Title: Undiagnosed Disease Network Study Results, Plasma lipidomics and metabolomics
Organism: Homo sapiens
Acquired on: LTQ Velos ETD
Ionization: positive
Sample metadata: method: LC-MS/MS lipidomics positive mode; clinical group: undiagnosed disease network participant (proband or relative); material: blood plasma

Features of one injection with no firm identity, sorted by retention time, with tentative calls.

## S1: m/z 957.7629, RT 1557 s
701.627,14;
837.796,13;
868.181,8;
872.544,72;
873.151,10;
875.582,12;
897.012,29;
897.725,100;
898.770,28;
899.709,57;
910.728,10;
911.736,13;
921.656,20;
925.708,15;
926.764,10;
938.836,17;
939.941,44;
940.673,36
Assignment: Ion formula probably C61H101N2O6+. This ion alone may not settle the call.

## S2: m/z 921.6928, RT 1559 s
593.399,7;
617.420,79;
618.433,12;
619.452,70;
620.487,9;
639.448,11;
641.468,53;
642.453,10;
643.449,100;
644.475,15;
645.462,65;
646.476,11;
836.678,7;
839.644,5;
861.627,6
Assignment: Ion formula probably C59H94NaO6+. A better scan would help confirm this.

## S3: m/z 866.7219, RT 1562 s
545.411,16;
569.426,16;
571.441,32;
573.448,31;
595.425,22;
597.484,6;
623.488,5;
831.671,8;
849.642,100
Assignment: Ion formula probably C55H96NO6+. Much of the strong signal is not assigned to this ion.

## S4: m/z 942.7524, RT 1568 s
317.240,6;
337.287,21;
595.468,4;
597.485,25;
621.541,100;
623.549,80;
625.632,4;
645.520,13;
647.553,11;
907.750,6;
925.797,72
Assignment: Ion formula probably C61H100NO6+. Likely class: Glycerolipids. (p = 0.90)

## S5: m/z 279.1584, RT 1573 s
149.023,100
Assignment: Likely formula C16H22O4 ([M+H]+, ion C16H23O4+). Likely class: Benzene and substituted derivatives. (p = 0.81).
Candidates for C16H22O4 [M+H]+, with the chance of each: Dibutyl phthalate, CCCCOC(=O)c1ccccc1C(=O)OCCCC (0.27); Diisobutyl phthalate, CC(C)COC(=O)c1ccccc1C(=O)OCC(C)C (0.07); Octyl hydrogen phthalate, CCCCCCCCOC(=O)c1ccccc1C(=O)O (0.06); not listed (0.60)

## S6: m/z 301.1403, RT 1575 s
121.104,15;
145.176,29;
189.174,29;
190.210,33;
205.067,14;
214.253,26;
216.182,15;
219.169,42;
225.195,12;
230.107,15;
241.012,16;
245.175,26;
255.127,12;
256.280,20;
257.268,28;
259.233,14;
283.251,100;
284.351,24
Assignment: Ion formula probably C16H22NaO4+. A better scan would help confirm this.

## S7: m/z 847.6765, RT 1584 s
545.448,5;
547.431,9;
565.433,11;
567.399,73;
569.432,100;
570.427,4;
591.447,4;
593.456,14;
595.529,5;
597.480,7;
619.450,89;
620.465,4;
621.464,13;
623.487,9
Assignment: The ion is C53H92NaO6+. A better scan would help confirm this.

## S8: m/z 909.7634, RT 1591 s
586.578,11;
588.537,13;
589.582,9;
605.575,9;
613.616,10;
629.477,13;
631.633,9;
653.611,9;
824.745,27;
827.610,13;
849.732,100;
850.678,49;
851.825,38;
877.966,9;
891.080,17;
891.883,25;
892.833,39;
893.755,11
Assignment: Ion formula probably C57H101N2O6+. This ion alone may not settle the call.

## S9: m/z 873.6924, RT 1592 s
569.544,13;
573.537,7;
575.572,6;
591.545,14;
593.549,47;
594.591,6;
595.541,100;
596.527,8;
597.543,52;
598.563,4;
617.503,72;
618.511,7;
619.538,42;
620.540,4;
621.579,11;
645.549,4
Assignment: The ion is C55H94NaO6+. A better scan would help confirm this.

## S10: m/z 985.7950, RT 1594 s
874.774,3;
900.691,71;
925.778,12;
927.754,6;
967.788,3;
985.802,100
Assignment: Ion formula probably C63H105N2O6+. This ion alone may not settle the call.

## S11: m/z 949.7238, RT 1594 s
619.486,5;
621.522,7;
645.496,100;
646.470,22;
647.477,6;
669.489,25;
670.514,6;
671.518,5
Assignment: The ion is C61H98NaO6+. A better scan would help confirm this.

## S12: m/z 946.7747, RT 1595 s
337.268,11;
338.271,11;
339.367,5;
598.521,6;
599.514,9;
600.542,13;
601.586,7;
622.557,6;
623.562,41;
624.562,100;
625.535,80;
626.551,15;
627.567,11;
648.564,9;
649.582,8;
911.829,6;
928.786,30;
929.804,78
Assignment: Ion formula probably C61H102NO6+.

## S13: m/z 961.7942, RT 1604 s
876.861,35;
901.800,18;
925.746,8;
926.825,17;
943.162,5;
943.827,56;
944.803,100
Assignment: Ion formula probably C61H105N2O6+. This ion alone may not settle the call.

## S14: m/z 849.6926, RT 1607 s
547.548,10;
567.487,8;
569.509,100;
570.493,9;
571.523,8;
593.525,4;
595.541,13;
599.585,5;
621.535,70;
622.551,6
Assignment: The ion is C53H94NaO6+. A better scan would help confirm this.

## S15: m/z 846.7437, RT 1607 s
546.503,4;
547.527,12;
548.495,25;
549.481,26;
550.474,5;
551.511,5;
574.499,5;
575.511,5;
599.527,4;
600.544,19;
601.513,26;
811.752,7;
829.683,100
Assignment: Ion formula probably C53H98NO6+. The selected precursor is its M+2 isotope peak.

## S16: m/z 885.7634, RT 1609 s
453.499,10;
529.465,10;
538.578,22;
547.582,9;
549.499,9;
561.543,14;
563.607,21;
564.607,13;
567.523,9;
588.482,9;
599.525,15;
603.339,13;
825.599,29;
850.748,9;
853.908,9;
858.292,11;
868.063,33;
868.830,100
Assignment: Ion formula probably C55H101N2O6+. This ion alone may not settle the call.

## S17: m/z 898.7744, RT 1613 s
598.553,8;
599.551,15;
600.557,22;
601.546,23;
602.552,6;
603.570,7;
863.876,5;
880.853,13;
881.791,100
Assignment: The ion is C57H102NO6+. The selected precursor is its M+2 isotope peak.

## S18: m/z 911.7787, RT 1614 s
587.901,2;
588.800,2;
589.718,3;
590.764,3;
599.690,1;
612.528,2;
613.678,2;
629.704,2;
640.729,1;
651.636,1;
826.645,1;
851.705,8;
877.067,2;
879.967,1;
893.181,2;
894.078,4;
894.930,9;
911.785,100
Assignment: Ion formula probably C57H103N2O6+. This ion alone may not settle the call.

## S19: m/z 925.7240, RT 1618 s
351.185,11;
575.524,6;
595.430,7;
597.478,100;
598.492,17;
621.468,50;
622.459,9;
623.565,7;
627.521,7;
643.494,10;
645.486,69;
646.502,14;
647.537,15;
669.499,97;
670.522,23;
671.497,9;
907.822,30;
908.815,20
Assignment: Ion formula probably C61H97O6+. A better scan would help confirm this.

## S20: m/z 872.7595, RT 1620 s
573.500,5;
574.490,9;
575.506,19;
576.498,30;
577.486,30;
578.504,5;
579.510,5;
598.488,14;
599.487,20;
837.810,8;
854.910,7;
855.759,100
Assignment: Ion formula probably C55H100NO6+. The selected precursor is its M+2 isotope peak.

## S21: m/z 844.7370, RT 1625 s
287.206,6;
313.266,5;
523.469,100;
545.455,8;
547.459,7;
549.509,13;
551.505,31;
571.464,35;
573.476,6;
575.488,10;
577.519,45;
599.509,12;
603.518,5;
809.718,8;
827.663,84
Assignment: The ion is C53H98NO6+.

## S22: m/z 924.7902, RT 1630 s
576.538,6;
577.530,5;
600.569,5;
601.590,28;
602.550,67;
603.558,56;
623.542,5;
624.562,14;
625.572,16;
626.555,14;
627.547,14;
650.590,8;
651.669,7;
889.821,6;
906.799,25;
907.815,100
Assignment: The ion is C59H104NO6+. The selected precursor is its M+2 isotope peak.

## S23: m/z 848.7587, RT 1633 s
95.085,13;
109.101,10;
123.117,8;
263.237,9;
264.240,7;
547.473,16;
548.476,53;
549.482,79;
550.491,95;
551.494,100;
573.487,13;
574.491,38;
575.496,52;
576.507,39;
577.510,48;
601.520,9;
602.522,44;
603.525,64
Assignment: The ion is C53H100NO6+. The selected precursor is its M+2 isotope peak.

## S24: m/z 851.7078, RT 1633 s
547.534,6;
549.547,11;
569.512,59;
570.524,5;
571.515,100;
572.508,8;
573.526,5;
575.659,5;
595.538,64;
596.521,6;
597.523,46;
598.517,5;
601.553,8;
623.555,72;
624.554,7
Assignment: Ion formula probably C53H96NaO6+. A better scan would help confirm this.

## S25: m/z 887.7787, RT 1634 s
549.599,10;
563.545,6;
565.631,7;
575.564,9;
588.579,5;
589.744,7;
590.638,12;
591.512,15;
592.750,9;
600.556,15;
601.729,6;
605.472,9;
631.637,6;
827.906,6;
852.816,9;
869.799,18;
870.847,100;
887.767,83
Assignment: Ion formula probably C55H103N2O6+. This ion alone may not settle the call.
